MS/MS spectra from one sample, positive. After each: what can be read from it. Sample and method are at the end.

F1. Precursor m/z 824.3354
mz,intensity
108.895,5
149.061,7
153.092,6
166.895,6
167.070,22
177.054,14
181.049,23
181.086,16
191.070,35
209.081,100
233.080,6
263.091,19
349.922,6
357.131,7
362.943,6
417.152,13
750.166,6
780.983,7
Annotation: Ion C39H54NO18+, likely [M+NH4]+ of C39H50O18; structure open. This ion alone may not settle the call. Eluted at 301 s.
Peak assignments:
417.152: C32H19N+•
209.081: C11H13O4+
181.086: C10H13O3+
181.049: C9H9O4+
177.054: C10H9O3+
167.070: C9H11O3+
153.092: C9H13O2+
149.061: C9H9O2+

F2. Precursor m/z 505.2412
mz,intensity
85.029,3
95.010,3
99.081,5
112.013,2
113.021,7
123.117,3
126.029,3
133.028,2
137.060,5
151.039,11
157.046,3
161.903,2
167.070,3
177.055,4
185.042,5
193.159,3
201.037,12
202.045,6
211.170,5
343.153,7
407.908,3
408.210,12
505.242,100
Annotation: Tentative composition C25H38NaO9+. Eluted at 292 s.
Peak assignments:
505.242: precursor
343.153: C18H24NaO5+
211.170: C13H23O2+
201.037: C6H10NaO6+
193.159: C13H21O+
185.042: C6H10NaO5+
177.055: C10H9O3+
167.070: C9H11O3+
151.039: C8H7O3+
137.060: C8H9O2+
133.028: C8H5O2+
123.117: C9H15+
113.021: C3H6NaO3+
99.081: C6H11O+
95.010: C3H4NaO2+
85.029: C4H5O2+

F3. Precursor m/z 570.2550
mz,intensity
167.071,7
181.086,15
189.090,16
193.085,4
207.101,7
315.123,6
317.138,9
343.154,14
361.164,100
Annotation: Tentatively COc1cc(C2Oc3c(OC)cc(CCCO)cc3C2COC2OC(CO)C(O)C(O)C2O)cc(OC)c1O or a related isomer (C27H36O12, [M+NH4]+). Class: 2-arylbenzofuran flavonoids. Eluted at 278 s.
Peak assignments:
361.164: C20H25O6+
343.154: C20H23O5+
317.138: C18H21O5+
315.123: C18H19O5+
181.086: C10H13O3+
167.071: C9H11O3+

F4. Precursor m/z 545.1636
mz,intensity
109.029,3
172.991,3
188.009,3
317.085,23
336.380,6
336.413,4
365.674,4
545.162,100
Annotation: Tentative composition C25H30NaO12+. Eluted at 321 s.
Peak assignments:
545.162: precursor
317.085: C11H18NaO9+
188.009: C8H5NaO4+•
109.029: C6H5O2+

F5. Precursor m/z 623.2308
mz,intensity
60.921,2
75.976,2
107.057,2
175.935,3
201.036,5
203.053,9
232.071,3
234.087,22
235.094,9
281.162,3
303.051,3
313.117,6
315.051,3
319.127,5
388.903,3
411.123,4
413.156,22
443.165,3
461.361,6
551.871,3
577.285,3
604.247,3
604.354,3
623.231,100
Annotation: Ion C28H40NaO14+, likely [M+Na]+ of C28H40O14; structure open. Class: Lignan glycosides. A better scan would help confirm this. Eluted at 268 s.
Peak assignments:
623.231: precursor
413.156: C21H26NaO7+
315.051: C16H11O7+
303.051: C15H11O7+
235.094: C11H16NaO4+
234.087: C11H15NaO4+•
232.071: C11H13NaO4+•
203.053: C6H12NaO6+
Structure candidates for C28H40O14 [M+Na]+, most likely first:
17% COc1cc(C(OC2OC(CO)C(O)C(O)C2O)C(CO)Oc2c(OC)cc(CCCO)cc2OC)cc(OC)c1O (in silico)
83% something else

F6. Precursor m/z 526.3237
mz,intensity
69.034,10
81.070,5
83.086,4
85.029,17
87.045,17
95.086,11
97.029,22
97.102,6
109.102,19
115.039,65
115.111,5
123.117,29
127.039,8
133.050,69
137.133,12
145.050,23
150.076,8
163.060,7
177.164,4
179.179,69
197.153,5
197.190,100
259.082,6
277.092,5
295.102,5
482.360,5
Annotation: Tentatively CC(O)CCC1C(C)CC(OC2OC(COC3OCC(O)(CO)C3O)C(O)C(O)C2O)CC1(C)C or a related isomer (C24H44O11, [M+NH4]+). Eluted at 291 s.
Peak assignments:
295.102: C11H19O9+
277.092: C11H17O8+
259.082: C11H15O7+
197.190: C13H25O+
197.153: C12H21O2+
179.179: C13H23+
177.164: C13H21+
163.060: C6H11O5+
150.076: C5H12NO4+
145.050: C6H9O4+
137.133: C10H17+
133.050: C5H9O4+
127.039: C6H7O3+
123.117: C9H15+
115.111: C7H15O+
115.039: C5H7O3+
109.102: C8H13+
97.102: C7H13+
97.029: C5H5O2+
95.086: C7H11+
87.045: C4H7O2+
85.029: C4H5O2+
83.086: C6H11+
81.070: C6H9+
69.034: C4H5O+

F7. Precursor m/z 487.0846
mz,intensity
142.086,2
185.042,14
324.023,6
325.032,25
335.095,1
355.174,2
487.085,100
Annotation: Tentatively Hyperoside, O=c1c(OC2OC(CO)C(O)C(O)C2O)c(-c2ccc(O)c(O)c2)oc2cc(O)cc(O)c12 or a related isomer (C21H20O12, [M+Na]+). Class: Flavonoids. Eluted at 275 s.
Peak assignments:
487.085: precursor
325.032: C15H10NaO7+
185.042: C6H10NaO5+
Structure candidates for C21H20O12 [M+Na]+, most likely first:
64% Hyperoside, O=c1c(OC2OC(CO)C(O)C(O)C2O)c(-c2ccc(O)c(O)c2)oc2cc(O)cc(O)c12
8% Isoquercitroside, O=c1c(OC2OC(C(O)CO)C(O)C2O)c(-c2ccc(O)c(O)c2)oc2cc(O)cc(O)c12
28% something else

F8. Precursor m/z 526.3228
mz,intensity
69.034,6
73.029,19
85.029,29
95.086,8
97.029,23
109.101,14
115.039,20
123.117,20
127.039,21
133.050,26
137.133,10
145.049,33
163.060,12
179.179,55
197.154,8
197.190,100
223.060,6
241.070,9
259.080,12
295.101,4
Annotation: Tentatively CC(O)CCC1C(C)CC(OC2OC(COC3OCC(O)(CO)C3O)C(O)C(O)C2O)CC1(C)C or a related isomer (C24H44O11, [M+NH4]+). Eluted at 287 s.
Peak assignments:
241.070: C11H13O6+
223.060: C11H11O5+
197.190: C13H25O+
197.154: C12H21O2+
179.179: C13H23+
163.060: C6H11O5+
145.049: C6H9O4+
137.133: C10H17+
133.050: C5H9O4+
127.039: C6H7O3+
123.117: C9H15+
115.039: C5H7O3+
109.101: C8H13+
97.029: C5H5O2+
95.086: C7H11+
85.029: C4H5O2+
73.029: C3H5O2+
69.034: C4H5O+

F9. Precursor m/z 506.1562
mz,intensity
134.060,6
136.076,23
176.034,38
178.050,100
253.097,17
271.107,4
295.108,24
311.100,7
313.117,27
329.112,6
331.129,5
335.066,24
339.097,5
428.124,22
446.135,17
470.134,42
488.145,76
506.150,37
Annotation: Losses from the precursor: C2H4O2 to 446.135. Tentative formulas, best first: C26H24N3O8+ (100% of fragment height). Eluted at 282 s.

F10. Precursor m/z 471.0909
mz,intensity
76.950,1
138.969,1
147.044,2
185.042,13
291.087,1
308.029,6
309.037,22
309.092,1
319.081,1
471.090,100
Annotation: Likely Kaempferol-3-O-glucoside, O=c1c(OC2OC(CO)C(O)C(O)C2O)c(-c2ccc(O)cc2)oc2cc(O)cc(O)c12 or a close isomer (C21H20O11, [M+Na]+). Class: Flavonoids. Eluted at 288 s.
Peak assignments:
471.090: precursor
309.037: C15H10NaO6+
308.029: C15H9NaO6+•
291.087: C15H15O6+
185.042: C6H10NaO5+
147.044: C9H7O2+
Structure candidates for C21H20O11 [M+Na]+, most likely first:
80% Kaempferol-3-O-glucoside, O=c1c(OC2OC(CO)C(O)C(O)C2O)c(-c2ccc(O)cc2)oc2cc(O)cc(O)c12
4% kaempferol 3-O-glucofuranoside, O=c1c(OC2OC(C(O)CO)C(O)C2O)c(-c2ccc(O)cc2)oc2cc(O)cc(O)c12
16% something else

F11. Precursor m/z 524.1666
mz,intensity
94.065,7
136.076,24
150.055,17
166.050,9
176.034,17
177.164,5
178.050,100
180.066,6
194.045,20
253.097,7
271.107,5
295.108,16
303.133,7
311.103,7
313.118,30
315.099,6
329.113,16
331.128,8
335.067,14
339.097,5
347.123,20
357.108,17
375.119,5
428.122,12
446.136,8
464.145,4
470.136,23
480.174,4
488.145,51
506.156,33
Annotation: Tentative composition C26H26N3O9+. Eluted at 268 s.
Peak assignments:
506.156: C26H24N3O8+ (loss of H2O)
488.145: C26H22N3O7+ (loss of 2 H2O)
470.136: C26H20N3O6+ (loss of 3 H2O)
464.145: C24H22N3O7+ (loss of C2H4O2)
446.136: C24H20N3O6+ (loss of C2H6O3)
428.122: C21H20N2O8+•
375.119: C18H19N2O7+
357.108: C18H17N2O6+
339.097: C18H15N2O5+
335.067: C18H11N2O5+
329.113: C17H17N2O5+
315.099: C16H15N2O5+
313.118: C17H17N2O4+
311.103: C17H15N2O4+
303.133: C16H19N2O4+
295.108: C17H15N2O3+
271.107: C15H15N2O3+
253.097: C15H13N2O2+
194.045: C9H8NO4+
180.066: C9H10NO3+
178.050: C9H8NO3+
176.034: C9H6NO3+
166.050: C8H8NO3+
150.055: C8H8NO2+
136.076: C8H10NO+
94.065: C6H8N+

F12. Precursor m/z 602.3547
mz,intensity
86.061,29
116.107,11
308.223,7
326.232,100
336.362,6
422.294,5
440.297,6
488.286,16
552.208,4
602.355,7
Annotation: Tentative formulas, best first: C30H52NO11+ (78% of fragment height); C27H56NO11S+ (84% of fragment height). Under C30H52NO11+: fragment formulas: 488.286 C24H42NO9+, 336.362 C23H46N+, 326.232 C18H32NO4+, 308.223 C18H30NO3+. Eluted at 326 s.

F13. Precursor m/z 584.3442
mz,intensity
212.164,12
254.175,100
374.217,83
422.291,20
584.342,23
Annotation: Losses from the precursor: C6H10O5 to 422.291. Tentative formulas, best first: C30H50NO10+ (90% of fragment height). Eluted at 317 s.

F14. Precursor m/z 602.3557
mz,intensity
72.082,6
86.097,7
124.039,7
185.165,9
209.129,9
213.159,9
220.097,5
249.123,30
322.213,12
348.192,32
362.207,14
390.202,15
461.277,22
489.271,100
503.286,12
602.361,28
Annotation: Ion C31H48N5O7+, likely [M+H]+ of C31H47N5O7; structure open. Class: Carboxylic acids and derivatives. Eluted at 299 s.
Peak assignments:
602.361: precursor
503.286: C26H39N4O6+ (loss of C5H9NO)
489.271: C25H37N4O6+
461.277: C24H37N4O5+
390.202: C20H28N3O5+
348.192: C18H26N3O4+
322.213: C17H28N3O3+
249.123: C13H17N2O3+
220.097: C12H14NO3+
213.159: C11H21N2O2+
209.129: C11H17N2O2+
185.165: C10H21N2O+
124.039: C6H6NO2+
86.097: C5H12N+
72.082: C4H10N+

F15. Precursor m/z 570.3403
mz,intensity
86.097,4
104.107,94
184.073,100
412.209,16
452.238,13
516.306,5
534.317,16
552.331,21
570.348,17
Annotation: A weak lead: LPC 18:1;O3, C26H52NO10P, [M+H]+. Eluted at 312 s.
Peak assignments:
570.348: precursor
552.331: C26H51NO9P+ (loss of H2O)
412.209: C17H35NO8P+
184.073: C5H15NO4P+
104.107: C5H14NO+
86.097: C5H12N+

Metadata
Sample origin: Pithecellobium unguis-cati
Acquired on: Orbitrap Fusion
Setting: botanical garden, adult live plants
Data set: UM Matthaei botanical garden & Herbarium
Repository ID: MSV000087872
